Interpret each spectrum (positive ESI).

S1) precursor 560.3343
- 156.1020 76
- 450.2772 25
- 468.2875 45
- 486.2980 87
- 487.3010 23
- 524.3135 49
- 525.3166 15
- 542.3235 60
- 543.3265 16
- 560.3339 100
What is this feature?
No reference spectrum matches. No formula scored well. Mass differences fit H2O to 542.3235, 2 H2O to 524.3135. Fragments with one fitting formula: 156.1020 C8H14NO2+. Retention time: 11.6 min.

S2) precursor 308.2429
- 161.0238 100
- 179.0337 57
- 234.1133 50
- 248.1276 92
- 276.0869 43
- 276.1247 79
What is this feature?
Best ion formula, uncertain: C15H34NO5+. This ion alone may not settle the call. Retention time: 11.7 min.

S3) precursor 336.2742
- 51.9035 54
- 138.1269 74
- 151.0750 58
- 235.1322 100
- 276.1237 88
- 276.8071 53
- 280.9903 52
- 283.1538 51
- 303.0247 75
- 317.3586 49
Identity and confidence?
Composition C17H38NO5+; not identified further. A better scan would help confirm this. Retention time: 11.7 min.

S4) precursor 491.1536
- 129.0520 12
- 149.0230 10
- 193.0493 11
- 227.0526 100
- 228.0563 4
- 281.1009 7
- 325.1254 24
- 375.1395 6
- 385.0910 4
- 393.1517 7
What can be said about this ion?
C22H28NaO11+; most likely C22H28O11 as [M+Na]+. No structure assigned. A better scan would help confirm this. Estimated probability 0.89. Retention time: 11.8 min.
Annotated peaks: 129.0520 C4H10NaO3+ | 149.0230 C8H5O3+ | 193.0493 C10H9O4+ | 227.0526 C8H12NaO6+ | 325.1254 C14H22NaO7+ | 393.1517 C18H26NaO8+ loss of C4H2O3

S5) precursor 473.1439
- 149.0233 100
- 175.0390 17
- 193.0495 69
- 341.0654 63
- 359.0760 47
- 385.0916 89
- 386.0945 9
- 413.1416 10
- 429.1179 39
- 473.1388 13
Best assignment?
[M+H]+ of C24H24O10; a weak lead is O=C1OCCOCCOC(=O)c2cccc(c2)C(=O)OCCOCCOC(=O)c2cccc1c2 or something close to it. Class: Carboxylic acids and derivatives. Estimated probability 0.52. Retention time: 11.8 min.
Annotated peaks: 149.0233 C8H5O3+ | 175.0390 C10H7O3+ | 193.0495 C10H9O4+ | 341.0654 C18H13O7+ | 359.0760 C18H15O8+ | 385.0916 C20H17O8+ loss of C4H8O2 | 429.1179 C22H21O9+ loss of C2H4O | 473.1388 C24H25O10+ (precursor)
Candidates for C24H24O10 [M+H]+, with the chance of each: O=C1OCCOCCOC(=O)c2ccc(cc2)C(=O)OCCOCCOC(=O)c2ccc1cc2: 0.30 | O=C1OCCOCCOC(=O)c2cccc(c2)C(=O)OCCOCCOC(=O)c2cccc1c2: 0.10 | O=C1OCCOCCOC(=O)c2ccccc2C(=O)OCCOCCOC(=O)c2ccccc21: 0.05 | none of these: 0.55

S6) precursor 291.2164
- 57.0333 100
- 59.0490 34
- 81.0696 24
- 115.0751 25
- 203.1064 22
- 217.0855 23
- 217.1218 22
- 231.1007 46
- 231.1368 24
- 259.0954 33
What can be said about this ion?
C15H31O5+; most likely C15H30O5 as [M+H]+. No structure assigned. Retention time: 11.8 min.

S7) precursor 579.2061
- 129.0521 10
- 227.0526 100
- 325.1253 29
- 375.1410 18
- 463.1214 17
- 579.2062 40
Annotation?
C26H36NaO13+; most likely C26H36O13 as [M+Na]+. No structure assigned. A better scan would help confirm this. Estimated probability 0.78. Retention time: 12.0 min.
Annotated peaks: 129.0521 C4H10NaO3+ | 227.0526 C8H12NaO6+ | 325.1253 C14H22NaO7+ | 375.1410 C18H24NaO7+ | 463.1214 C20H24NaO11+ | 579.2062 C26H36NaO13+ (precursor)

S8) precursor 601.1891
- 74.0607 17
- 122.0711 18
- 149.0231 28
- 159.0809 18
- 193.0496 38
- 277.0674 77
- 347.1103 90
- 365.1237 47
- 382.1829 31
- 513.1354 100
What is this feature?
C28H34NaO13+; most likely C28H34O13 as [M+Na]+. No structure assigned. A better scan would help confirm this. Estimated probability 0.90. Retention time: 12.0 min.
Annotated peaks: 149.0231 C8H5O3+ | 159.0809 C11H11O+ | 193.0496 C10H9O4+ | 277.0674 C12H14NaO6+ | 347.1103 C16H20NaO7+ | 365.1237 C18H21O8+ | 513.1354 C24H26NaO11+ loss of C4H8O2
Candidates for C28H34O13 [M+Na]+, with the chance of each: O=C(OCCOCCO)c1ccccc1C(=O)OCCOCCOC(=O)c1ccccc1C(=O)OCCOCCO: 0.20 | O=C(OCCOCCO)c1ccc(C(=O)OCCOCCOC(=O)c2ccc(C(=O)OCCOCCO)cc2)cc1 (in silico): 0.12 | O=C(OCCOCCO)c1cccc(C(=O)OCCOCCOC(=O)c2cccc(C(=O)OCCOCCO)c2)c1 (in silico): 0.03 | none of these: 0.65

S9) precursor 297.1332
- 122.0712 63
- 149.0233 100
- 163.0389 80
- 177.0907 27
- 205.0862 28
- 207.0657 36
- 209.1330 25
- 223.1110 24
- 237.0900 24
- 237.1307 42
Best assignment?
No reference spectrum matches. No formula scored well. Fragments with one fitting formula: 122.0712 C6H8N3+. Retention time: 12.4 min.

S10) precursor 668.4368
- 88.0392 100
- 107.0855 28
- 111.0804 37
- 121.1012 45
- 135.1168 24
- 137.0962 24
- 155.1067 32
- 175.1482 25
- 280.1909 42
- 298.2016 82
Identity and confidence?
Best ion formula, uncertain: C36H62NO10+. Estimated probability 0.85. Retention time: 12.5 min.
Annotated peaks: 88.0392 C3H6NO2+ | 107.0855 C8H11+ | 111.0804 C7H11O+ | 121.1012 C9H13+ | 135.1168 C10H15+ | 137.0962 C9H13O+ | 155.1067 C9H15O2+ | 175.1482 C13H19+ | 280.1909 C16H26NO3+ | 298.2016 C16H28NO4+

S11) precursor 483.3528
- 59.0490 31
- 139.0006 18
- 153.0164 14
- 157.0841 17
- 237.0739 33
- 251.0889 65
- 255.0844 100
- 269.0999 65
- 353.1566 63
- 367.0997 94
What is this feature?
Best ion formula, uncertain: C24H51O9+. Retention time: 12.9 min.

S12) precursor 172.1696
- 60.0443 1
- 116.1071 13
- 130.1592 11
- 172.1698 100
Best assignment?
[M+H]+ of C10H21NO, probably N,N-Dibutylacetamide, CCCCN(CCCC)C(C)=O. Estimated probability 0.71. Retention time: 13.0 min.
Annotated peaks: 60.0443 C2H6NO+ | 116.1071 C6H14NO+ (*N(CCCC)C(C)=O) | 130.1592 C8H20N+ loss of C2H2O | 172.1698 C10H22NO+ (precursor)
Candidates for C10H21NO [M+H]+, with the chance of each: N,N-Dibutylacetamide, CCCCN(CCCC)C(C)=O: 0.71 | none of these: 0.29

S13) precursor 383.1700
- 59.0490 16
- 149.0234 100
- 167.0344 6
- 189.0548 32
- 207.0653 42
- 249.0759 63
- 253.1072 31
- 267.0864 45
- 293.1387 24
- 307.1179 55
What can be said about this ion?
C19H27O8+; most likely C19H26O8 as [M+H]+. No structure assigned. Class: Benzene and substituted derivatives. Estimated probability 0.84. Retention time: 13.1 min.
Annotated peaks: 59.0490 C3H7O+ | 149.0234 C8H5O3+ | 167.0344 C8H7O4+ | 189.0548 C11H9O3+ | 207.0653 C11H11O4+ | 249.0759 C13H13O5+ | 253.1072 C13H17O5+ | 267.0864 C13H15O6+ | 293.1387 C16H21O5+ loss of C3H6O3 | 307.1179 C16H19O6+ loss of C3H8O2

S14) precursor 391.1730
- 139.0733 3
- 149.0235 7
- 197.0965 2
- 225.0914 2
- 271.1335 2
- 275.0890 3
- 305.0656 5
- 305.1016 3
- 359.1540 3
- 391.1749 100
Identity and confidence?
Best ion formula, uncertain: C19H28NaO7+. Estimated probability 0.54. Retention time: 13.2 min.
Annotated peaks: 139.0733 C6H12NaO2+ | 149.0235 C8H5O3+ | 197.0965 C14H13O+ | 271.1335 C17H19O3+ | 275.0890 C13H16NaO5+ | 391.1749 C19H28NaO7+ (precursor)

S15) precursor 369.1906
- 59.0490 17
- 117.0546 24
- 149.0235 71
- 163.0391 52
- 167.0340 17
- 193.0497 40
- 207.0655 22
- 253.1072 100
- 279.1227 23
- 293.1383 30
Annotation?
C19H29O7+; most likely C19H28O7 as [M+H]+. No structure assigned. Estimated probability 0.76. Retention time: 13.2 min.
Annotated peaks: 59.0490 C3H7O+ | 117.0546 C5H9O3+ | 149.0235 C8H5O3+ | 163.0391 C9H7O3+ | 167.0340 C8H7O4+ | 193.0497 C10H9O4+ | 207.0655 C11H11O4+ | 253.1072 C13H17O5+ | 279.1227 C15H19O5+ loss of C4H10O2 | 293.1383 C16H21O5+ loss of C3H8O2

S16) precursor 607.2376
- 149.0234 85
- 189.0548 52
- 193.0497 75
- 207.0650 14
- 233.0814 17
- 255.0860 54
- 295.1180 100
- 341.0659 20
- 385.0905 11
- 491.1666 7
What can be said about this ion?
Best ion formula, uncertain: C28H40NaO13+. A better scan would help confirm this. Estimated probability 0.66. Retention time: 13.3 min.
Annotated peaks: 149.0234 C8H5O3+ | 189.0548 C11H9O3+ | 193.0497 C10H9O4+ | 207.0650 C11H11O4+ | 233.0814 C13H13O4+ | 255.0860 C12H15O6+ | 295.1180 C15H19O6+ | 385.0905 C18H18NaO8+

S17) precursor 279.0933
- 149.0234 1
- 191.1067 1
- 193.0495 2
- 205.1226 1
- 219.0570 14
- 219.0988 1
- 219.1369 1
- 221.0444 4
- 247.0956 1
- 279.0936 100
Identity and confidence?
Composition C18H16OP+; not identified further. Retention time: 13.5 min.

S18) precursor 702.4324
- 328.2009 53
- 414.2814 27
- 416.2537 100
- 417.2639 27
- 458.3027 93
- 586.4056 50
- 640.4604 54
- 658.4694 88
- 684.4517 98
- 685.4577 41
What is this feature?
C38H60N3O9+; most likely C38H59N3O9 as [M+H]+. No structure assigned. A better scan would help confirm this. Estimated probability 0.73. Retention time: 13.7 min.
Annotated peaks: 328.2009 C19H26N3O2+ | 414.2814 C17H40N3O8+ | 416.2537 C23H34N3O4+ | 417.2639 C25H37O5+ | 458.3027 C28H42O5+• | 586.4056 C30H56N3O8+

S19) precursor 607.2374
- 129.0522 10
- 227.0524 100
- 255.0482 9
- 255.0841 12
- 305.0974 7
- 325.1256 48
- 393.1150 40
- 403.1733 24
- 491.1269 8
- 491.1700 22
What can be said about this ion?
Best ion formula, uncertain: C28H40NaO13+. A better scan would help confirm this. Estimated probability 0.64. Retention time: 14.0 min.
Annotated peaks: 129.0522 C4H10NaO3+ | 227.0524 C8H12NaO6+ | 255.0482 C9H12NaO7+ | 255.0841 C10H16NaO6+ | 325.1256 C14H22NaO7+ | 393.1150 C17H22NaO9+ | 403.1733 C20H28NaO7+

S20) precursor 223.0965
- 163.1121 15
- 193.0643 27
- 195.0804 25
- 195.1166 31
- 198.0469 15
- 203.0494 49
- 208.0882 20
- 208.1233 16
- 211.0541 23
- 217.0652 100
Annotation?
Composition C12H15O4+; not identified further. A better scan would help confirm this. Retention time: 14.0 min.

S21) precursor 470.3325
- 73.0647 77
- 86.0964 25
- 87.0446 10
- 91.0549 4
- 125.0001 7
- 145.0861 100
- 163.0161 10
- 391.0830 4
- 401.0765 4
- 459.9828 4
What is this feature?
Best ion formula, uncertain: C22H48NO9+. Estimated probability 0.90. Retention time: 14.1 min.
Annotated peaks: 73.0647 C4H9O+ | 87.0446 C4H7O2+ | 91.0549 C7H7+ | 145.0861 C7H13O3+

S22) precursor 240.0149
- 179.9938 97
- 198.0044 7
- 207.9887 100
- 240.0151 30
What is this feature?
[M+H]+ of C10H9NO2S2, probably methyl 2-(1,3-benzothiazol-2-ylsulfanyl)acetate, COC(=O)CSc1nc2ccccc2s1. Class: Benzothiazoles. Estimated probability 0.80. Retention time: 14.4 min.
Annotated peaks: 179.9938 C8H6NS2+ (*CSc1nc2ccccc2s1) | 198.0044 C8H8NOS2+ loss of C2H2O | 207.9887 C9H6NOS2+ loss of CH4O | 240.0151 C10H10NO2S2+ (precursor)
Candidates for C10H9NO2S2 [M+H]+, with the chance of each: methyl 2-(1,3-benzothiazol-2-ylsulfanyl)acetate, COC(=O)CSc1nc2ccccc2s1: 0.80 | none of these: 0.20

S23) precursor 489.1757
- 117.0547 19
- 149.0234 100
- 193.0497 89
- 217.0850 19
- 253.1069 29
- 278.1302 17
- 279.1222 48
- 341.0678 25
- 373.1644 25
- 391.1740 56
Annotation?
Best ion formula, uncertain: C25H29O10+. Estimated probability 0.51. Retention time: 14.5 min.
Annotated peaks: 117.0547 C5H9O3+ | 149.0234 C8H5O3+ | 193.0497 C10H9O4+ | 217.0850 C13H13O3+ | 253.1069 C13H17O5+ | 278.1302 C19H18O2+• | 279.1222 C15H19O5+ | 373.1644 C21H25O6+ | 391.1740 C21H27O7+ loss of C4H2O3

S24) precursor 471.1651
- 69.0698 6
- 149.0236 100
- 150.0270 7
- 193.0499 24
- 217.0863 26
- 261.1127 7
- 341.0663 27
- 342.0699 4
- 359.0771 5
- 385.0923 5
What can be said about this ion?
Best ion formula, uncertain: C25H27O9+. This ion alone may not settle the call. Estimated probability 0.77. Retention time: 14.5 min.
Annotated peaks: 69.0698 C5H9+ | 149.0236 C8H5O3+ | 193.0499 C10H9O4+ | 217.0863 C13H13O3+ | 261.1127 C15H17O4+ | 341.0663 C18H13O7+ | 359.0771 C18H15O8+ | 385.0923 C20H17O8+ loss of C5H10O

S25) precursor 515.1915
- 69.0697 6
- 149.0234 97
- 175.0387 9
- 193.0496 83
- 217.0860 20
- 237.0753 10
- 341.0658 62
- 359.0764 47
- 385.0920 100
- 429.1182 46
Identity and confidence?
Best ion formula, uncertain: C27H31O10+. Estimated probability 0.55. Retention time: 14.6 min.
Annotated peaks: 69.0697 C5H9+ | 149.0234 C8H5O3+ | 175.0387 C10H7O3+ | 193.0496 C10H9O4+ | 217.0860 C13H13O3+ | 237.0753 C12H13O5+ | 341.0658 C18H13O7+ | 359.0764 C18H15O8+ | 385.0920 C20H17O8+ | 429.1182 C22H21O9+ loss of C5H10O

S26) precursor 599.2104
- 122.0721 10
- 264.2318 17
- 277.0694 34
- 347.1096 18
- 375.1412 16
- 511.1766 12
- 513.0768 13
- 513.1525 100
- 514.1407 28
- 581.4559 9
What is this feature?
Best ion formula, uncertain: C29H36NaO12+. A better scan would help confirm this. Estimated probability 0.79. Retention time: 14.6 min.
Annotated peaks: 347.1096 C16H20NaO7+ | 375.1412 C18H24NaO7+

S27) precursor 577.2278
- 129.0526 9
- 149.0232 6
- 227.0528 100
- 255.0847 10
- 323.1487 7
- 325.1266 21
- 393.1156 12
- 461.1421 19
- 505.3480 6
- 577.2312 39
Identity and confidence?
C27H38NaO12+; most likely C27H38O12 as [M+Na]+. No structure assigned. Estimated probability 0.87. Retention time: 14.7 min.
Annotated peaks: 129.0526 C4H10NaO3+ | 149.0232 C8H5O3+ | 227.0528 C8H12NaO6+ | 255.0847 C10H16NaO6+ | 323.1487 C17H23O6+ | 325.1266 C14H22NaO7+ | 393.1156 C17H22NaO9+ | 461.1421 C21H26NaO10+ | 577.2312 C27H38NaO12+ (precursor)

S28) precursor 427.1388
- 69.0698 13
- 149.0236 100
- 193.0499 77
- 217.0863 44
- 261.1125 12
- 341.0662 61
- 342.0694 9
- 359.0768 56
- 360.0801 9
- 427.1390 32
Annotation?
C23H23O8+; most likely C23H22O8 as [M+H]+. No structure assigned. Estimated probability 0.82. Retention time: 14.8 min.
Annotated peaks: 69.0698 C5H9+ | 149.0236 C8H5O3+ | 193.0499 C10H9O4+ | 217.0863 C13H13O3+ | 261.1125 C15H17O4+ | 341.0662 C18H13O7+ loss of C5H10O | 359.0768 C18H15O8+ loss of C5H8 | 427.1390 C23H23O8+ (precursor)

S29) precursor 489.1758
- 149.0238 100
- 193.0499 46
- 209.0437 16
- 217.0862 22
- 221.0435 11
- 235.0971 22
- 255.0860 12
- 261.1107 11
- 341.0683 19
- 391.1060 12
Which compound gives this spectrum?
C25H29O10+; most likely C25H28O10 as [M+H]+. No structure assigned. Estimated probability 0.88. Retention time: 14.9 min.
Annotated peaks: 149.0238 C8H5O3+ | 193.0499 C10H9O4+ | 209.0437 C10H9O5+ | 217.0862 C13H13O3+ | 221.0435 C11H9O5+ | 235.0971 C13H15O4+ | 255.0860 C12H15O6+

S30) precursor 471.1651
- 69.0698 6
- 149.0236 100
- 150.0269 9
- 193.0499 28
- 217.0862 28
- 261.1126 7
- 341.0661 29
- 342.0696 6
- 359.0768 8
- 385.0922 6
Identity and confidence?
Best ion formula, uncertain: C25H27O9+. May be an in-source fragment. Estimated probability 0.60. Retention time: 14.9 min.
Annotated peaks: 69.0698 C5H9+ | 149.0236 C8H5O3+ | 193.0499 C10H9O4+ | 217.0862 C13H13O3+ | 261.1126 C15H17O4+ | 341.0661 C18H13O7+ | 359.0768 C18H15O8+ | 385.0922 C20H17O8+ loss of C5H10O

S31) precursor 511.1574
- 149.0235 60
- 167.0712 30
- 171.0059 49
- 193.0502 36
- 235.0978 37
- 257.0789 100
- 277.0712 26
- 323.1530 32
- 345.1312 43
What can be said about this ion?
Best ion formula, uncertain: C25H28NaO10+. Estimated probability 0.73. Retention time: 14.9 min.
Annotated peaks: 149.0235 C8H5O3+ | 167.0712 C9H11O3+ | 193.0502 C10H9O4+ | 257.0789 C13H14NaO4+ | 277.0712 C14H13O6+ | 345.1312 C17H22NaO6+

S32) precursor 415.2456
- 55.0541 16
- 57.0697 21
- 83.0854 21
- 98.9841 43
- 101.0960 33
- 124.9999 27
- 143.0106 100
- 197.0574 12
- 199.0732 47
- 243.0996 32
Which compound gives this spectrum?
C18H40O8P+; most likely C18H39O8P as [M+H]+. No structure assigned. Class: Organic phosphoric acids and derivatives. Estimated probability 0.99. Retention time: 14.9 min.
Annotated peaks: 55.0541 C4H7+ | 57.0697 C4H9+ | 83.0854 C6H11+ | 98.9841 H4O4P+ | 101.0960 C6H13O+ | 124.9999 C2H6O4P+ | 143.0106 C2H8O5P+ | 197.0574 C6H14O5P+ | 199.0732 C6H16O5P+ | 243.0996 C8H20O6P+
Candidates for C18H39O8P [M+H]+, with the chance of each: bis(2-butoxyethyl) 2-(3-hydroxybutoxy)ethyl phosphate, CCCCOCCOP(=O)(OCCOCCCC)OCCOCCC(C)O: 0.30 | bis(2-butoxyethyl) 2-(2-hydroxybutoxy)ethyl phosphate, CCCCOCCOP(=O)(OCCOCCCC)OCCOCC(O)CC (in silico): 0.06 | bis(2-butoxyethyl) 2-(4-hydroxybutoxy)ethyl phosphate, CCCCOCCOP(=O)(OCCOCCCC)OCCOCCCCO: 0.05 | bis(2-butoxyethyl) 2-(1-hydroxybutoxy)ethyl phosphate, CCCCOCCOP(=O)(OCCOCCCC)OCCOC(O)CCC: 0.05 | none of these: 0.54

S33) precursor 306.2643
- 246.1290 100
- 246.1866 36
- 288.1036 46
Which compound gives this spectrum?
Best ion formula, uncertain: C16H36NO4+. A better scan would help confirm this. Retention time: 14.9 min.

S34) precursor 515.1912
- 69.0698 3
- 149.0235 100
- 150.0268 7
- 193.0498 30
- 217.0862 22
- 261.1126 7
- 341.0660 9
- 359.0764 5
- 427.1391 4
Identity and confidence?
Best ion formula, uncertain: C27H31O10+. Estimated probability 0.57. Retention time: 15.0 min.
Annotated peaks: 149.0235 C8H5O3+ | 193.0498 C10H9O4+ | 217.0862 C13H13O3+ | 261.1126 C15H17O4+ | 341.0660 C18H13O7+ | 359.0764 C18H15O8+ | 427.1391 C23H23O8+ loss of C4H8O2

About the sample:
Source given for the study: environmental samples
MS platform: Q Exactive
Study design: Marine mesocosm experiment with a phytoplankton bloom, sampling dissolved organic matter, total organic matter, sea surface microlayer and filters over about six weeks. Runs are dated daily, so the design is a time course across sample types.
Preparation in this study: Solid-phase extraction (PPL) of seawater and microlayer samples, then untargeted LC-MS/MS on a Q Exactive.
Setting: seaspray mesocosm
Material: total organic matter
Extract: solid-phase extraction (PPL)
Data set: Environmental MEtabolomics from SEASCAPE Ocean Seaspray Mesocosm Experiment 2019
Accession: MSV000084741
